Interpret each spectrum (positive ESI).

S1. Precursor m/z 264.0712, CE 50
56.049, int 166 (C3H6N+)
67.966, int 121
70.065, int 531 (C4H8N+)
71.068, int 245
84.044, int 787 (C4H6NO+)
84.081, int 1000 (C5H10N+)
86.096, int 705 (C5H12N+)
88.040, int 149 (C3H6NO2+)
102.055, int 252 (C4H8NO2+)
110.071, int 539
126.056, int 120
130.050, int 689 (C5H8NO3+)
176.054, int 195
249.134, int 133
Annotation: Likely formula C9H13NO8 ([M+H]+, ion C9H14NO8+). The spectrum may be mixed. Retention time: 16.0 min.

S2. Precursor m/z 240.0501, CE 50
79.882, int 261
110.988, int 313
154.050, int 496 (C7H8NO3+ loss of C3H2O3)
182.045, int 329 (C8H8NO4+ loss of C2H2O2)
240.050, int 1000 (C10H10NO6+ (precursor))
Annotation: Likely formula C10H9NO6 ([M+H]+, ion C10H10NO6+). A better scan would help confirm this. Retention time: 16.2 min.

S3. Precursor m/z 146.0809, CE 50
56.049, int 496 (C3H6N+ loss of C3H6O3)
57.034, int 1000 (C3H5O+ loss of C3H7NO2)
84.081, int 738 (C5H10N+ loss of CH2O3)
100.022, int 525
120.871, int 405
146.081, int 747 (C6H12NO3+ (precursor))
Annotation: Likely formula C6H11NO3 ([M+H]+, ion C6H12NO3+). Retention time: 16.5 min.

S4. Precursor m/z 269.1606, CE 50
78.067, int 189
110.071, int 1000 (C5H8N3+)
156.076, int 392 (C6H10N3O2+)
262.166, int 156
Annotation: [M+H]+ of C12H20N4O3; a weak lead is Histidinyl-Isoleucine, CCC(C)C(NC(=O)C(N)Cc1c[nH]cn1)C(=O)O or something close to it. Retention time: 16.6 min.
Structure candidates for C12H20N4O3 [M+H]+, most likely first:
- 10% Histidinyl-Isoleucine, CCC(C)C(NC(=O)C(N)Cc1c[nH]cn1)C(=O)O
- 90% none of these

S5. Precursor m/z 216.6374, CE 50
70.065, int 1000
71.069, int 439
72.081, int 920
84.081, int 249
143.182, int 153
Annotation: No formula scored well. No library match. The spectrum may be mixed. Retention time: 17.2 min.

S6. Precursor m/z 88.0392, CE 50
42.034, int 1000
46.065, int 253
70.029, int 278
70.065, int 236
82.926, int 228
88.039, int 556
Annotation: Precursor loses CH2O2 to 42.034. Small ions: 70.029 C3H4NO+, 42.034 C2H4N+. No formula scored well. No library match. The spectrum may be mixed. Retention time: 17.6 min.

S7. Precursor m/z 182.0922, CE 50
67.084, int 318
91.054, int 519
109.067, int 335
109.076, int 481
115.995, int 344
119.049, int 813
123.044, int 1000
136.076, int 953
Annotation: Likely formula C8H11N3O2 ([M+H]+, ion C8H12N3O2+). The spectrum may be mixed. Retention time: 17.8 min.

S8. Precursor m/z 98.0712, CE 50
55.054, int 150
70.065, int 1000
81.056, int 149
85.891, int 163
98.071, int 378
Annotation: Likely formula C4H7N3 ([M+H]+, ion C4H8N3+). The spectrum may be mixed. Retention time: 18.8 min.

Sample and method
Sample origin: Escherichia coli
Instrument: Thermo Orbitrap Exploris 240
Sample: material: culture supernatant; treatment: untreated growth control; strain: clinical isolate; time: 0 h
Dataset: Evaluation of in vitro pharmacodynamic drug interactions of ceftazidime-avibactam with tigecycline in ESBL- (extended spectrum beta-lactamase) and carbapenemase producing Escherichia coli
